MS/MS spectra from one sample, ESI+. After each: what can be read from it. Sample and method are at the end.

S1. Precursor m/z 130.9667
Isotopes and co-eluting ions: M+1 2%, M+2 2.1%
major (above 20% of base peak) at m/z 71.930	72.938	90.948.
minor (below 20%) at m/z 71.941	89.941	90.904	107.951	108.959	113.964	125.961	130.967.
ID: Likely inorganic or metal-containing ion. Confidence 0.80. tR 0.5 min. Collision energy 60.

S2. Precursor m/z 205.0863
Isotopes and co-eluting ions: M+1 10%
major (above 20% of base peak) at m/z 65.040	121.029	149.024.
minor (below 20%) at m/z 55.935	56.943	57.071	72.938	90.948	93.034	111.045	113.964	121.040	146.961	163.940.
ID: [M+H-H2O]+ of C12H14O4; best candidate, uncertain: Monobutyl phthalate, CCCCOC(=O)c1ccccc1C(=O)O. Confidence 0.60. tR 0.4 min. Collision energy 60.
Assigned peaks: m/z 149.024 C8H5O3+; m/z 121.029 C7H5O2+; m/z 111.045 C6H7O2+; m/z 93.034 C6H5O+; m/z 65.040 C5H5+; m/z 57.071 C4H9+
Structure candidates for C12H14O4 [M+H-H2O]+, most likely first: 0.60 Monobutyl phthalate, CCCCOC(=O)c1ccccc1C(=O)O; 0.40 something else

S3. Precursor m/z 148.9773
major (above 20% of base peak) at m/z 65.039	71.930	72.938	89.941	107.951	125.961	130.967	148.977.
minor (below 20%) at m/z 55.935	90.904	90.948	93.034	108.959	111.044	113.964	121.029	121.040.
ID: Likely inorganic or metal-containing ion. Confidence 0.80. The spectrum may be mixed. tR 0.6 min. Collision energy 60.

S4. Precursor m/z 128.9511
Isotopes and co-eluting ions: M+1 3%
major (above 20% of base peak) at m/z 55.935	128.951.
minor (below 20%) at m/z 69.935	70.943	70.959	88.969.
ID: Likely inorganic or metal-containing ion. Confidence 0.80. tR 0.5 min. Collision energy 60.

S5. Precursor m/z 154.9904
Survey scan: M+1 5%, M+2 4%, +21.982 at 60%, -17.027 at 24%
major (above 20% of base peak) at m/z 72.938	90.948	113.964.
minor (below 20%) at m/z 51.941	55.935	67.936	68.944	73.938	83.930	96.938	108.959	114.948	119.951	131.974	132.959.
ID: Likely inorganic or metal-containing ion. Confidence 0.80. tR 0.6 min. Collision energy 60.

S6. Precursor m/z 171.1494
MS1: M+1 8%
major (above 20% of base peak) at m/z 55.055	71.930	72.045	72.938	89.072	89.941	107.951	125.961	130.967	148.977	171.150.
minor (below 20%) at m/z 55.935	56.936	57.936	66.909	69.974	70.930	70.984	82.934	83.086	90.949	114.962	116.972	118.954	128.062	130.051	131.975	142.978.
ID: Tentative composition C9H19N2O+. Much of the strong signal is not assigned to this ion. tR 0.7 min. Collision energy 60.

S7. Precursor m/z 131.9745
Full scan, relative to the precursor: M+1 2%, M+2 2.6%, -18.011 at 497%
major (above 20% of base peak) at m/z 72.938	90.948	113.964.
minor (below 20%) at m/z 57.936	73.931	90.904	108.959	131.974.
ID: Likely inorganic or metal-containing ion. Confidence 0.80. tR 0.6 min. Collision energy 60.

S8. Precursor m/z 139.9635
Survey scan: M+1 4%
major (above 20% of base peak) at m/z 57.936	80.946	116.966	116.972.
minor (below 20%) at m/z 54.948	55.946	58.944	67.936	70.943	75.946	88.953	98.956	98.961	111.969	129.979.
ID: Likely inorganic or metal-containing ion. Confidence 0.80. tR 0.6 min. Collision energy 60.

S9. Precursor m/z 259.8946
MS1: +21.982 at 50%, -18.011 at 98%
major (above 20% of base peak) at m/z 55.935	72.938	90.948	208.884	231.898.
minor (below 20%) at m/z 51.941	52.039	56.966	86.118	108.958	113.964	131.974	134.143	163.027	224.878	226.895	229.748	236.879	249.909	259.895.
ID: Likely inorganic or metal-containing ion. Confidence 0.80. tR 0.5 min. Collision energy 60.

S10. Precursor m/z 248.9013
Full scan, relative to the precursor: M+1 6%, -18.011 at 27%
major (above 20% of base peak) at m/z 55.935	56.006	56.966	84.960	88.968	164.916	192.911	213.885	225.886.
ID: Likely inorganic or metal-containing ion. Confidence 0.80. tR 0.5 min. Collision energy 60.

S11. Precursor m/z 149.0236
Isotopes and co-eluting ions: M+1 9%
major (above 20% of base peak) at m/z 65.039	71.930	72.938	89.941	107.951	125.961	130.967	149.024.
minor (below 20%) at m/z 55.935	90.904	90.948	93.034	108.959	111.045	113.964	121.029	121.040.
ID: Likely inorganic or metal-containing ion. Confidence 0.80. tR 0.5 min. Collision energy 60.

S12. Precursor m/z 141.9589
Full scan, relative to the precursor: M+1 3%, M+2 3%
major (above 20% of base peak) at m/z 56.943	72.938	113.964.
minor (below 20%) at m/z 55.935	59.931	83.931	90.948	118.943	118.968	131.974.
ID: Likely inorganic or metal-containing ion. Confidence 0.80. tR 0.6 min. Collision energy 60.

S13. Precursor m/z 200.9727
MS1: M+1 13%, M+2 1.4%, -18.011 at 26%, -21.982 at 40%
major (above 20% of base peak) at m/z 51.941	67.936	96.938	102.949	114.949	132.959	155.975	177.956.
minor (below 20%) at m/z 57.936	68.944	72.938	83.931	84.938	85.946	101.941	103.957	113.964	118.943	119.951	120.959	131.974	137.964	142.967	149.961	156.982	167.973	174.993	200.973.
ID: Likely inorganic or metal-containing ion. Confidence 0.80. tR 0.5 min. Collision energy 60.

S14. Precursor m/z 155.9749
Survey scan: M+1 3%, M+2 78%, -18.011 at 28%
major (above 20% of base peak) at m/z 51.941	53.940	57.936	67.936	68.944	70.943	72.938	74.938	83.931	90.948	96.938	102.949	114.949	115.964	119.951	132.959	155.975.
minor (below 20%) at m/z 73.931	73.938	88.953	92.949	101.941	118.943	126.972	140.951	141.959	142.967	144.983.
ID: Likely inorganic or metal-containing ion. Confidence 0.80. tR 0.7 min. Collision energy 60.

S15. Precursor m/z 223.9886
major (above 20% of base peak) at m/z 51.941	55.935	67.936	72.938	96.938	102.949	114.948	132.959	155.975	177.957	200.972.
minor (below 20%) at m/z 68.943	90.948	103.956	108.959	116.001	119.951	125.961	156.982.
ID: Likely inorganic or metal-containing ion. Confidence 0.80. tR 0.5 min. Collision energy 60.

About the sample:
Mass spectrometer: Thermo Q Exactive Orbitrap
Run type: pooled QC
Sample metadata: chromatography: Reversed phase; ACQUITY UPLC HSS T3 (100 x 2.1mm, 1.8um); duration: 2 weeks; material: Feces
Title: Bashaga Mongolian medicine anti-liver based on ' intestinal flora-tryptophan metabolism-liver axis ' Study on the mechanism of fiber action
